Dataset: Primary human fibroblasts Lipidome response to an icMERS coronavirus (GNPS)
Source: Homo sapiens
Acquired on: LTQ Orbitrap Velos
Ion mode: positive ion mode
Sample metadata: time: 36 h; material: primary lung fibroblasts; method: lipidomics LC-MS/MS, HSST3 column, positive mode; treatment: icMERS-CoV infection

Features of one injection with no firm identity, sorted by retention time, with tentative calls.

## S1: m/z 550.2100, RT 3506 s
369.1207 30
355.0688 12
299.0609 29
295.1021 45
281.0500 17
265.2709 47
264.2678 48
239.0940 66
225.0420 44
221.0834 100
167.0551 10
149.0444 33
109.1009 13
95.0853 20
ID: Low-mass fragments fit 109.1009 C8H13+, 95.0853 C7H11+.

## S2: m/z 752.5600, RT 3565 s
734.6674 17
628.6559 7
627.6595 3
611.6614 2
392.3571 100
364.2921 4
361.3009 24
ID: A weak lead: PE 38:3, C43H80NO8P, [M+H-H2O]+. Confidence 0.53.

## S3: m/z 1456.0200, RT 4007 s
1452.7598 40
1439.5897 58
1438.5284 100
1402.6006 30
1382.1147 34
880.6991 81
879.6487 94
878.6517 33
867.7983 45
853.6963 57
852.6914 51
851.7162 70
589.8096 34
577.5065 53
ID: Tentative composition C81H149O17P2+. Another ion of the same compound would help confirm this. Some main peaks are unassigned, so the spectrum may be mixed.

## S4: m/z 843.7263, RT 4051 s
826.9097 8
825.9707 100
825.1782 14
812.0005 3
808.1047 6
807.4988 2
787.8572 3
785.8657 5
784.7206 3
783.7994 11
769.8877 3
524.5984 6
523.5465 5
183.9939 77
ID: Tentative composition C49H100N2O6P+. This scan alone may not settle the call.

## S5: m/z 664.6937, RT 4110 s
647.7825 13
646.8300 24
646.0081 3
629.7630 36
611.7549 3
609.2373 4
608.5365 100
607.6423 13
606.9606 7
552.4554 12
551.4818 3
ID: Tentative composition C44H90NO2+. Another ion of the same compound would help confirm this. Some main peaks are unassigned, so the spectrum may be mixed.

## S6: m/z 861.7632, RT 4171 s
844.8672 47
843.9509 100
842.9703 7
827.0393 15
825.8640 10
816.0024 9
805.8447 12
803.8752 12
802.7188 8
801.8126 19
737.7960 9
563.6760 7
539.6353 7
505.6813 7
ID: Tentative composition C53H101N2O6+. Another ion of the same compound would help confirm this.

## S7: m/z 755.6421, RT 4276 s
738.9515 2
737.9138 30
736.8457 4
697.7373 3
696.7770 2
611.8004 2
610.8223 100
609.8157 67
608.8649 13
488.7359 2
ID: Tentative composition C51H83N2O2+. Another ion of the same compound would help confirm this. Some main peaks are unassigned, so the spectrum may be mixed.

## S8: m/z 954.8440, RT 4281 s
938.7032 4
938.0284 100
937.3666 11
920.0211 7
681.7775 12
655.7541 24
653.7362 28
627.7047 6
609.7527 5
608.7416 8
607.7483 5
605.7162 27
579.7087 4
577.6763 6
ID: Tentative composition C61H112NO6+. Some main peaks are unassigned, so the spectrum may be mixed.

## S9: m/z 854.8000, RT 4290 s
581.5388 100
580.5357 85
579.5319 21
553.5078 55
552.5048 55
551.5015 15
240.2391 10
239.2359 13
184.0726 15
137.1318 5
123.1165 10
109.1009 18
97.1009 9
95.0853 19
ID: Low-mass fragments fit 123.1165 C9H15+, 109.1009 C8H13+, 97.1009 C7H13+, 95.0853 C7H11+.

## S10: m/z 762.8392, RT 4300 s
762.8402 100 C52H108NO+ precursor
745.8336 2
744.8305 5 C52H106N+ (H2O lost)
594.6533 1 C40H84NO+ (C12H24 lost)
538.5895 1 C36H76NO+
535.5986 2
534.5957 6 C37H76N+
510.5598 1 C34H72NO+
507.5671 4
506.5643 13 C35H72N+
492.5491 1 C34H70N+
296.3304 1 C20H42N+
184.0728 2
ID: Tentatively hexadecyl-hydroxy-dioctadecylazanium, CCCCCCCCCCCCCCCCCC[N+](O)(CCCCCCCCCCCCCCCC)CCCCCCCCCCCCCCCCCC or a related isomer (C52H108NO, [M]+). Confidence 0.69.
Candidates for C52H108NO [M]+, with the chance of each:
  hexadecyl-hydroxy-dioctadecylazanium, CCCCCCCCCCCCCCCCCC[N+](O)(CCCCCCCCCCCCCCCC)CCCCCCCCCCCCCCCCCC 69%
  none of these 31%

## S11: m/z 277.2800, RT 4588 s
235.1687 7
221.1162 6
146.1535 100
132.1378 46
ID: No confident match or formula.

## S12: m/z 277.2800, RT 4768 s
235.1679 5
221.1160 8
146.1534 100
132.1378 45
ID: No annotation.

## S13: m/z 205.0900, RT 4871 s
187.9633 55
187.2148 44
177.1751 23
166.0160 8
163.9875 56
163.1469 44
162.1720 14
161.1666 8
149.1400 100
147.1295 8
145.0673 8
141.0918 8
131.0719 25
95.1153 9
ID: Low-mass fragments fit 141.0918 C8H13O2+.

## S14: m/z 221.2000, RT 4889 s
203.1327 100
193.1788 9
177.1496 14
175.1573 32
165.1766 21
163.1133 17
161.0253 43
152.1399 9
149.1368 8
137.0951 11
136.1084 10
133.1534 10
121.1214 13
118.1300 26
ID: Precursor loses C2H6O to 175.1573.

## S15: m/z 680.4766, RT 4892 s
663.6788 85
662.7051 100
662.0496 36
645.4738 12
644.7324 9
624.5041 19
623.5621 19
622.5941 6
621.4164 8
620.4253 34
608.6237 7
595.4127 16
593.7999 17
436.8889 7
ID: Tentative composition C42H67NO4P+. Another ion of the same compound would help confirm this.

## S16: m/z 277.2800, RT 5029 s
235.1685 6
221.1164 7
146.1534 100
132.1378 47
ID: Not annotated.

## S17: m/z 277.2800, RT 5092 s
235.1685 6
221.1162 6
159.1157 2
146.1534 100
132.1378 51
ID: No confident match or formula.

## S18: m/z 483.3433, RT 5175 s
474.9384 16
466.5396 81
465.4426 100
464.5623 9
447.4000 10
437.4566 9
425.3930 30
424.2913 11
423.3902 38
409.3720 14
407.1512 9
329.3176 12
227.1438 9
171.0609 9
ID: Tentative composition C29H48NaO4+. Another ion of the same compound would help confirm this.

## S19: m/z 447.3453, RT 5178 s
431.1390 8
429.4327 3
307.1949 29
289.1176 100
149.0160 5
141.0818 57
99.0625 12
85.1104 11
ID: Tentative composition C28H47O4+. Some main peaks are unassigned, so the spectrum may be mixed.

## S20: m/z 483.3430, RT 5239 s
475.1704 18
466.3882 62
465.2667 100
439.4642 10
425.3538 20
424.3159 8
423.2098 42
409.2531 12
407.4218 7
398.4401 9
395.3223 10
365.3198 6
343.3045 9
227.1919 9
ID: Tentative composition C29H48NaO4+. Another ion of the same compound would help confirm this.

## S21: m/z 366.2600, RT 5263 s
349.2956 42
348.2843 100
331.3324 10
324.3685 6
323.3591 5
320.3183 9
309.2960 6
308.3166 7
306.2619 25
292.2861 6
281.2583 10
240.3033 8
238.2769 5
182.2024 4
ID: Tentative composition C21H36NO4+. This scan alone may not settle the call. Some main peaks are unassigned, so the spectrum may be mixed.

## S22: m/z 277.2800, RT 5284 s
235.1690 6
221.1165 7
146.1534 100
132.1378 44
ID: Not annotated.

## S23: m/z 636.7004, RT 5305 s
620.4454 13
619.6216 52
618.6946 100 C43H88N+ (H2O lost)
581.3561 10
578.5073 9
577.3934 5
576.5687 8
563.3672 6
551.2274 8
449.4750 6
352.4073 15
ID: Tentative composition C43H90NO+. Confidence 0.71.

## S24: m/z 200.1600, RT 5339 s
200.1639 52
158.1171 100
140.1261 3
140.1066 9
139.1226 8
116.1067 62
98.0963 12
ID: Unknown.

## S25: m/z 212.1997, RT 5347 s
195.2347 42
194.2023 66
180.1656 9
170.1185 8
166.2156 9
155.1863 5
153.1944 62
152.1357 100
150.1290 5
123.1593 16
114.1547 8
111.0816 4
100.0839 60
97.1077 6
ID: Tentative composition C13H26NO+. This scan alone may not settle the call. Some main peaks are unassigned, so the spectrum may be mixed.

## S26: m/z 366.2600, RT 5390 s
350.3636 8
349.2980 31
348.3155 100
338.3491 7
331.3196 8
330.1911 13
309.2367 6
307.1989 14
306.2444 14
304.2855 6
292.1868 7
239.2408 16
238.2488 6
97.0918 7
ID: Tentative composition C21H36NO4+. This scan alone may not settle the call. Some main peaks are unassigned, so the spectrum may be mixed.

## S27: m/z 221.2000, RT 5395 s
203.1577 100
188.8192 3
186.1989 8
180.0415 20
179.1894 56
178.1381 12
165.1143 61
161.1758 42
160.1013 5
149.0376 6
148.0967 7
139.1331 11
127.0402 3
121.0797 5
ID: Precursor loses C2H2O to 179.1894.
